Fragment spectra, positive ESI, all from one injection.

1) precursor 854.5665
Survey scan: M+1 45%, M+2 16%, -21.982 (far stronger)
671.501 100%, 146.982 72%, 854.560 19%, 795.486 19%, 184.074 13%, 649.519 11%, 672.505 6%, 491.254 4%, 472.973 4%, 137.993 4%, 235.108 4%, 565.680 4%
Ion C48H82NNaO8P+, likely [M+Na]+ of C48H82NO8P; structure open. Elutes at 9.8 min. Collision energy 30.
Peaks: 854.560 C48H82NNaO8P+ precursor | 649.519 C43H69O4+ | 491.254 C27H40O6P+ | 146.982 C2H5NaO4P+

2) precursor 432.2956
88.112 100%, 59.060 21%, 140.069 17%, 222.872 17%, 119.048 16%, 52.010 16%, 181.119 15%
Tentative composition C22H42NO7+. This scan alone may not settle the call. The spectrum may be mixed. Elutes at 9.8 min. Collision energy 30.

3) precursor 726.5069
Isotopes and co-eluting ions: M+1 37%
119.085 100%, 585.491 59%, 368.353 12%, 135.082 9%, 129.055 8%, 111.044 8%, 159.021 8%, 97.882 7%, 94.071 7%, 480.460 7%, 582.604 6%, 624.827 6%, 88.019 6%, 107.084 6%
Composition C40H73NO8P+; not identified further. This scan alone may not settle the call. Elutes at 9.8 min. Collision energy 30.
Peaks: 159.021 C6H8O3P+ | 129.055 C6H9O3+ | 119.085 C9H11+ | 111.044 C6H7O2+

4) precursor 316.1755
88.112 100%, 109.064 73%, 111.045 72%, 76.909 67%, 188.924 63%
Tentative composition C15H26NO6+. The spectrum may be mixed. Elutes at 9.9 min. Collision energy 30.
Peaks: 111.045 C6H7O2+ | 109.064 C7H9O+ | 88.112 C5H14N+

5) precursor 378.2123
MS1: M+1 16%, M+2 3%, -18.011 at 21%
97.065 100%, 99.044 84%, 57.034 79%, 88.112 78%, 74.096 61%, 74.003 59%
Composition C17H32NO8+; not identified further. This scan alone may not settle the call. Elutes at 9.8 min. Collision energy 30.
Peaks: 99.044 C5H7O2+ | 97.065 C6H9O+ | 57.034 C3H5O+

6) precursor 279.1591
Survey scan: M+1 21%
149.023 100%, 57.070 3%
Ion C16H23O4+, likely [M+H]+ of C16H22O4; structure open. This scan alone may not settle the call. Elutes at 9.8 min. Collision energy 30.
Peaks: 149.023 C8H5O3+ (C8H18O lost)
Ranked candidates for C16H22O4 [M+H]+: Dibutyl phthalate, CCCCOC(=O)c1ccccc1C(=O)OCCCC 29% | Diisobutyl phthalate, CC(C)COC(=O)c1ccccc1C(=O)OCC(C)C 18% | Octyl hydrogen phthalate, CCCCCCCCOC(=O)c1ccccc1C(=O)O 4% | 2-(2-methylheptoxycarbonyl)benzoic acid, CCCCCC(C)COC(=O)c1ccccc1C(=O)O 3% | something else 46%

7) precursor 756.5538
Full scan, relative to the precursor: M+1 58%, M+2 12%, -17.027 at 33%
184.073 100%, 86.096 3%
Ion C42H79NO8P+, likely [M+H]+ of C42H78NO8P; structure open. Likely class: Glycerophospholipids. Elutes at 9.9 min. Collision energy 30.
Peaks: 184.073 C5H15NO4P+

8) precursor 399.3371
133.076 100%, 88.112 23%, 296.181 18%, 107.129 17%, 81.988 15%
Small ions: 133.076 C8H9N2+, 88.112 C5H14N+. The spectrum may be mixed. Elutes at 9.9 min. Collision energy 30.

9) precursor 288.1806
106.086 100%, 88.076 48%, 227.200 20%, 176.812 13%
Composition C14H26NO5+; not identified further. This scan alone may not settle the call. The spectrum may be mixed. Elutes at 9.9 min. Collision energy 30.
Peaks: 106.086 C4H12NO2+ (C10H14O3 lost) | 88.076 C4H10NO+

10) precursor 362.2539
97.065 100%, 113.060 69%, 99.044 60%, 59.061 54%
Tentative composition C18H36NO6+. This scan alone may not settle the call. The spectrum may be mixed. Elutes at 9.9 min. Collision energy 30.
Peaks: 113.060 C6H9O2+ | 99.044 C5H7O2+ | 97.065 C6H9O+

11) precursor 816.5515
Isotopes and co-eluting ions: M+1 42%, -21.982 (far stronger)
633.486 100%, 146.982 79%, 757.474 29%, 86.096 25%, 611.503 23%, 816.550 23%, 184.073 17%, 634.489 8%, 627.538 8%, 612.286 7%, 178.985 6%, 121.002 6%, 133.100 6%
Ion C45H80NNaO8P+, likely [M+Na]+ of C45H80NO8P; structure open. Elutes at 9.8 min. Collision energy 30.
Peaks: 816.550 C45H80NNaO8P+ precursor | 611.503 C40H67O4+ | 146.982 C2H5NaO4P+ | 133.100 C10H13+ | 121.002 CH7NaO3P+ | 86.096 C5H12N+

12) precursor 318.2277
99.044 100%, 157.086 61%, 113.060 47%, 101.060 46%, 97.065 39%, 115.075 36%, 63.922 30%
Tentative composition C16H32NO5+. The spectrum may be mixed. Elutes at 9.9 min. Collision energy 30.
Peaks: 157.086 C8H13O3+ (C8H19NO2 lost) | 115.075 C6H11O2+ | 113.060 C6H9O2+ | 101.060 C5H9O2+ | 99.044 C5H7O2+ | 97.065 C6H9O+

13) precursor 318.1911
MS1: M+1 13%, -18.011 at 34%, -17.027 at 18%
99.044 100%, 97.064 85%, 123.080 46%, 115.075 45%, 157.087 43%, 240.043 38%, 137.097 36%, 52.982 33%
Tentative composition C15H28NO6+. Elutes at 9.8 min. Collision energy 30.
Peaks: 123.080 C8H11O+ (C7H17NO5 lost) | 115.075 C6H11O2+ | 99.044 C5H7O2+ | 97.064 C6H9O+

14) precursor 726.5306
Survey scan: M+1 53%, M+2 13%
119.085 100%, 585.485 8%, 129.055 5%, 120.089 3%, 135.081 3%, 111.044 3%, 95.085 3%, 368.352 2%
Ranked ion formulas (unconfirmed): C44H72NO7+ (score 0.87, explains 84%). If right, neutral C44H71NO7, [M+H]+. Assuming C44H72NO7+: fragment formulas: 585.485 C38H65O4+, 129.055 C6H9O3+, 119.085 C9H11+. Elutes at 9.9 min. Collision energy 30.

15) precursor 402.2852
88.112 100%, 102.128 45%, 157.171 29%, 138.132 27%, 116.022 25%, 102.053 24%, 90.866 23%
Tentative composition C21H40NO6+. This scan alone may not settle the call. The spectrum may be mixed. Elutes at 9.8 min. Collision energy 30.
Peaks: 102.128 C6H16N+ | 88.112 C5H14N+

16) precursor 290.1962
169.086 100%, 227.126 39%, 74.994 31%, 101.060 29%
Tentative composition C14H28NO5+. This scan alone may not settle the call. Some main peaks are unassigned, so the spectrum may be mixed. The spectrum may be mixed. Elutes at 9.9 min. Collision energy 30.

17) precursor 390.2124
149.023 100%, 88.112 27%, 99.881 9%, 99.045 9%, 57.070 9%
Tentative composition C18H32NO8+. This scan alone may not settle the call. The spectrum may be mixed. Elutes at 9.9 min. Collision energy 30.
Peaks: 149.023 C8H5O3+ | 99.045 C5H7O2+ | 88.112 C5H14N+ | 57.070 C4H9+

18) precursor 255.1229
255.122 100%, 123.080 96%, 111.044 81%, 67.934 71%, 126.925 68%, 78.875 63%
Tentative composition C13H19O5+. Another ion of the same compound would help confirm this. The spectrum may be mixed. Elutes at 9.9 min. Collision energy 30.

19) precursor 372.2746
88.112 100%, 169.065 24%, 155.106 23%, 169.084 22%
Tentative composition C20H38NO5+. The spectrum may be mixed. Elutes at 9.9 min. Collision energy 30.
Peaks: 169.065 C12H9O+ | 155.106 C9H15O2+ | 88.112 C5H14N+

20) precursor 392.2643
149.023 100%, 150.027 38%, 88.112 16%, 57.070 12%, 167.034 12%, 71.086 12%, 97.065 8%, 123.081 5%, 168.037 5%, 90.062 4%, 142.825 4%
Tentative composition C19H38NO7+. Another ion of the same compound would help confirm this. The spectrum may be mixed. Elutes at 9.9 min. Collision energy 30.
Peaks: 167.034 C8H7O4+ | 149.023 C8H5O3+ | 123.081 C8H11O+ | 97.065 C6H9O+ | 88.112 C5H14N+ | 71.086 C5H11+ | 57.070 C4H9+

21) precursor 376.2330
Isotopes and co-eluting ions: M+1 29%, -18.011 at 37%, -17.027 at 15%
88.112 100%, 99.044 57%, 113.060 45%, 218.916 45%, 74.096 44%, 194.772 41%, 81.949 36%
Tentative composition C18H34NO7+. This scan alone may not settle the call. Elutes at 9.8 min. Collision energy 30.
Peaks: 113.060 C6H9O2+ | 99.044 C5H7O2+ | 88.112 C5H14N+ | 74.096 C4H12N+

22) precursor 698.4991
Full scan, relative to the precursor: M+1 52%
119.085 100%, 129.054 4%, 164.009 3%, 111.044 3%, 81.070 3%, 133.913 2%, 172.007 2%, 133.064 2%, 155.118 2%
Tentative composition C42H68NO7+. This scan alone may not settle the call. Elutes at 9.9 min. Collision energy 30.
Peaks: 129.054 C6H9O3+ | 119.085 C9H11+

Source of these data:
Sample origin: Caenorhabditis elegans
Instrument: Thermo Orbitrap ID-X Tribrid
Study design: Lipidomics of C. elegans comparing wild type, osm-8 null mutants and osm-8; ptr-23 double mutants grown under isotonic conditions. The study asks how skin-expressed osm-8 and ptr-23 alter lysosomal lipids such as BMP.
Sample: material: whole worms (day 1 adults); time: day 1 adult; genotype: osm-8(dr170) mutant; medium: NGM plates with OP50, 51 mM NaCl; method: positive mode lipidomics, C18
Title: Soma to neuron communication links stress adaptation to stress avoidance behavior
